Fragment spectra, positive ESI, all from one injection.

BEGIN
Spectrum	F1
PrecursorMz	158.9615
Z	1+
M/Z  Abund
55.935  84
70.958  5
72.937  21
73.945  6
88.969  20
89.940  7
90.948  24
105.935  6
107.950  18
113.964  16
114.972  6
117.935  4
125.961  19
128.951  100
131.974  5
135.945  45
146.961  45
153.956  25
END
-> Likely inorganic or metal-containing ion. RT 741 s.

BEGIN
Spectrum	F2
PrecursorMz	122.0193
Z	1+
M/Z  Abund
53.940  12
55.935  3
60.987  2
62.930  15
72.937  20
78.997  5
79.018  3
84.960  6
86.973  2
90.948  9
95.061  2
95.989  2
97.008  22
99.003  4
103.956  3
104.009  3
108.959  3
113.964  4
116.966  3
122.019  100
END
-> Likely inorganic or metal-containing ion. A better scan would help confirm this. RT 741 s.

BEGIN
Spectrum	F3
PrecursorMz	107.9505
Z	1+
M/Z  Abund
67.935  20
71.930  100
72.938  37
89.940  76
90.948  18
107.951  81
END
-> Likely inorganic or metal-containing ion. RT 742 s.

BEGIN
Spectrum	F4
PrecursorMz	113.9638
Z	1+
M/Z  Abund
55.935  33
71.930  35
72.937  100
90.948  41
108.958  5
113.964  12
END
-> Likely inorganic or metal-containing ion. RT 742 s.

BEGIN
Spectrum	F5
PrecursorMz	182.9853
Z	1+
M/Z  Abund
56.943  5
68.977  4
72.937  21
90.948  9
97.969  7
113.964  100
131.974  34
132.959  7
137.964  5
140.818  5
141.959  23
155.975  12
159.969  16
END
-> Likely inorganic or metal-containing ion. RT 744 s.

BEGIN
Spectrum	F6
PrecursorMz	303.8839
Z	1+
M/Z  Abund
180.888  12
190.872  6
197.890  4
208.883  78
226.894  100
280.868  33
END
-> Likely inorganic or metal-containing ion. RT 744 s.

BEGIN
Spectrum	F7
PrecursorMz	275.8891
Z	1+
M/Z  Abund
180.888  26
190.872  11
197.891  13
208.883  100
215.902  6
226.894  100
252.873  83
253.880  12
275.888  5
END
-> Likely inorganic or metal-containing ion. RT 745 s.

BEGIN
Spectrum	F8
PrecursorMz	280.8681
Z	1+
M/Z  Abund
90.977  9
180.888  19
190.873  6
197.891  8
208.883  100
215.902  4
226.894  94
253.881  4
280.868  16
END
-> Likely inorganic or metal-containing ion. RT 747 s.

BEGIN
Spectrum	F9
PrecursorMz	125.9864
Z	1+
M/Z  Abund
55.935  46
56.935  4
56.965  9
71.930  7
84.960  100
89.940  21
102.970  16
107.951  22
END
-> Likely inorganic or metal-containing ion. RT 748 s.

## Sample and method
Sample origin: Pseudomonas psychrophila
Acquired on: Q Exactive
Preparation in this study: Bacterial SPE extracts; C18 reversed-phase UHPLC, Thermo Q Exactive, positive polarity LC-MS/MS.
Dose: 3 mM
Treatment: 3 mM iron added
Method: C18 RP, positive, Q Exactive
Study: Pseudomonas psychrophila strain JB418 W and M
